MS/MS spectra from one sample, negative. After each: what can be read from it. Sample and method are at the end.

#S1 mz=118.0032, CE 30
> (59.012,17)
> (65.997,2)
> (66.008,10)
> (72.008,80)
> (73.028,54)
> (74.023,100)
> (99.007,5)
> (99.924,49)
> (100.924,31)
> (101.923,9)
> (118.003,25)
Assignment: Unassigned. The spectrum may be mixed. Elutes at 13.2 min.

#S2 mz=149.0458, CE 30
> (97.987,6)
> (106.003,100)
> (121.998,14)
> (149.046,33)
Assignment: Composition C5H9O5-; not identified further. This ion alone may not settle the call. Much of the strong signal is not assigned to this ion. Elutes at 13.2 min.

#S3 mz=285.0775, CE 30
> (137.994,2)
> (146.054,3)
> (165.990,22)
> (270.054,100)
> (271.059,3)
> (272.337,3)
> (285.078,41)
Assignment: Probably not a sample metabolite as such: iron adduct ion, FeC13H20NONa-. Confidence 0.64. Elutes at 13.3 min.

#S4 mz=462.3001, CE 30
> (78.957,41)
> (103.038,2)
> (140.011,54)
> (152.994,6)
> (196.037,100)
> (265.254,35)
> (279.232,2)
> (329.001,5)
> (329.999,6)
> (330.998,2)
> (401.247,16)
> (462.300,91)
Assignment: Composition C23H45NO6P-; not identified further. Confidence 0.99. Elutes at 13.2 min.

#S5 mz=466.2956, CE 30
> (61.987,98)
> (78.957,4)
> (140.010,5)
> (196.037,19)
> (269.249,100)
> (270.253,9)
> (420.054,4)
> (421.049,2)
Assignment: Composition C22H45NO7P-; not identified further. A better scan would help confirm this. Elutes at 13.2 min.

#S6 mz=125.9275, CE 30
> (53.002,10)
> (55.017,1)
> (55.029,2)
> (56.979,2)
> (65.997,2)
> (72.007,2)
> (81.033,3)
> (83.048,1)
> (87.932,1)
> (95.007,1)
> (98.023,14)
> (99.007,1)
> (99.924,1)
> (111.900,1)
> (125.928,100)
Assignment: No confident match or formula. The spectrum may be mixed. Elutes at 13.2 min.

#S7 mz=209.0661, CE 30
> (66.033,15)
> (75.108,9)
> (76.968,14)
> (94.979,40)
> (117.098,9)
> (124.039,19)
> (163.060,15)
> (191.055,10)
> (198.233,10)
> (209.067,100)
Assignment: Losses from the precursor: H2O to 191.055, CH2O2 to 163.060. Tentative composition C7H13O7-. This ion alone may not settle the call. Elutes at 13.2 min.

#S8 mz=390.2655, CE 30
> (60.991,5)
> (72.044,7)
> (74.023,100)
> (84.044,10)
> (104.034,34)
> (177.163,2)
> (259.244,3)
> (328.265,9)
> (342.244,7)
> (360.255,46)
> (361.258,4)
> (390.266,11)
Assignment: Losses from the precursor: CH2O to 360.255. Tentatively the lipid FA 20:4 amide of serine (C23H37NO4, [M-H]-). Confidence 0.67. Elutes at 13.2 min.

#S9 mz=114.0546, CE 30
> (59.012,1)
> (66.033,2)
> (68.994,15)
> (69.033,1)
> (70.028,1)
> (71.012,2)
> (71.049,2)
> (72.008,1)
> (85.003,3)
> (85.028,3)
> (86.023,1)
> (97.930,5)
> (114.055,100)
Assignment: Losses from the precursor: HNCO to 71.049. Composition C5H8NO2-; not identified further. Elutes at 13.2 min.

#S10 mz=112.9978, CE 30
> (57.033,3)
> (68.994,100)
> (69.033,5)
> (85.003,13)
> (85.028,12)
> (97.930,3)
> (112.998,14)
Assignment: C3HN2O3-; most likely C3H2N2O3 as [M-H]-. No structure assigned. Much of the strong signal is not assigned to this ion. The spectrum may be mixed. Elutes at 13.2 min.

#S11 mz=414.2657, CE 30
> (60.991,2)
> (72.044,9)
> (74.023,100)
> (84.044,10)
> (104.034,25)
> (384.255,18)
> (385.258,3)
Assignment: Losses from the precursor: CH2O to 384.255. Probably FA 22:6 amide of serine, C25H37NO4, as [M-H]-. Confidence 0.84. Elutes at 13.2 min.

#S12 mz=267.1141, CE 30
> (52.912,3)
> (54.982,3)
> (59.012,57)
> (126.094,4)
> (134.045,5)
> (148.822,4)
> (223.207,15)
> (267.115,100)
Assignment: Fragments with one fitting formula: 59.012 C2H3O2-. Candidate ion formulas, none certain: C16H15N2O2- (46% of fragment height). If right, neutral C16H16N2O2, [M-H]-. Elutes at 13.2 min.

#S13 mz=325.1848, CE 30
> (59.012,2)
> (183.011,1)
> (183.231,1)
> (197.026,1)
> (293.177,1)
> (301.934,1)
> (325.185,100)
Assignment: C18H29O3S-; most likely C18H30O3S as [M-H]-. No structure assigned. A better scan would help confirm this. Confidence 0.79. Elutes at 13.3 min.
Ranked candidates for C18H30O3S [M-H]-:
  0.10 2-dodecylbenzenesulfonic acid, CCCCCCCCCCCCc1ccccc1S(=O)(=O)O
  0.10 Dodecylbenzenesulfonic acid, CCCCCCCCCCCCc1ccc(S(=O)(=O)O)cc1
  0.03 4-dodecan-3-ylbenzenesulfonic acid, CCCCCCCCCC(CC)c1ccc(S(=O)(=O)O)cc1
  0.03 3-dodecylbenzenesulfonic acid, CCCCCCCCCCCCc1cccc(S(=O)(=O)O)c1
  0.74 none of these

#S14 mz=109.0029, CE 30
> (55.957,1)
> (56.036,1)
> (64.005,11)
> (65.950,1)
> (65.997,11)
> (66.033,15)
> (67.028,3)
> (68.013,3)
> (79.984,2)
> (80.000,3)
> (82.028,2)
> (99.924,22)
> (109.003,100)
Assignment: Losses from the precursor: HNCO to 65.997. Elutes at 13.2 min.

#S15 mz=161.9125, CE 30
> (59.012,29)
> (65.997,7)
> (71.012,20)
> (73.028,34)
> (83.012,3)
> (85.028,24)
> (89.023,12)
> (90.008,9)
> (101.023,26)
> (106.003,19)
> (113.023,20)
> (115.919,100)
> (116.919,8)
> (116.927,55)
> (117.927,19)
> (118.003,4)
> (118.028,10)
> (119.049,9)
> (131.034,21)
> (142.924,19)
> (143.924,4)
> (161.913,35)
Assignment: No annotation. Elutes at 13.2 min.

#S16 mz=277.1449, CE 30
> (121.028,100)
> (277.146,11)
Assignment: Tentative composition C16H21O4-. Confidence 0.74. Elutes at 13.2 min.

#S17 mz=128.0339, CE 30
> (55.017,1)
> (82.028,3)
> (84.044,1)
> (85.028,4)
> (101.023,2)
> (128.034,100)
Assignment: Losses from the precursor: HCN to 101.023, HNCO to 85.028, CO2 to 84.044, CH2O2 to 82.028. Tentative composition C5H6NO3-. A better scan would help confirm this. Confidence 0.89. Elutes at 13.2 min.

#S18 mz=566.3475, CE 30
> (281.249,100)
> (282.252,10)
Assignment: Composition C27H53NO9P-; not identified further. A better scan would help confirm this. Elutes at 13.2 min.

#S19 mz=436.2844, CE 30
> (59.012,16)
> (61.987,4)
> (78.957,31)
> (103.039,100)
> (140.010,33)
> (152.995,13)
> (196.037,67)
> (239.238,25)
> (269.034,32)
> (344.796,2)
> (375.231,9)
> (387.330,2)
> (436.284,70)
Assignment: Composition C21H43NO6P-; not identified further. Likely class: Glycerophospholipids. A better scan would help confirm this. Confidence 0.97. Elutes at 13.2 min.

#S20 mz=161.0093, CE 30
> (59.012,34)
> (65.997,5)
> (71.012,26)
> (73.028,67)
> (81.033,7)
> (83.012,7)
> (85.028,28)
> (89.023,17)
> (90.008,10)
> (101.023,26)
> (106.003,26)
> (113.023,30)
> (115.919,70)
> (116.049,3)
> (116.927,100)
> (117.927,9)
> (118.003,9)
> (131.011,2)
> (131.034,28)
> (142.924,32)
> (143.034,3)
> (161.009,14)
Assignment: Fragments with one fitting formula: 89.023 C3H5O3-, 73.028 C3H5O2-, 71.012 C3H3O2-, 59.012 C2H3O2-. Possible markers: 89.023 (lactate). The spectrum may be mixed. Elutes at 13.3 min.

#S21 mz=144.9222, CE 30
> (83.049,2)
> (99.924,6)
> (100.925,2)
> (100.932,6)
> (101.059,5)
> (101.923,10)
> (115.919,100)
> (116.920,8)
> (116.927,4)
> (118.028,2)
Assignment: Likely inorganic or metal-containing ion. Confidence 0.80. Elutes at 13.2 min.

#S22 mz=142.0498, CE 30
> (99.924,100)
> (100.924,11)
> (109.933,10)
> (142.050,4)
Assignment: Likely inorganic or metal-containing ion. Confidence 0.80. The spectrum may be mixed. Elutes at 13.2 min.

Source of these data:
Organism: Mus musculus
MS platform: Thermo Q Exactive Orbitrap
This injection: material: kidney; treatment: sham surgery; strain: C57BL/6; method: negative mode; time: day 21 after surgery
Data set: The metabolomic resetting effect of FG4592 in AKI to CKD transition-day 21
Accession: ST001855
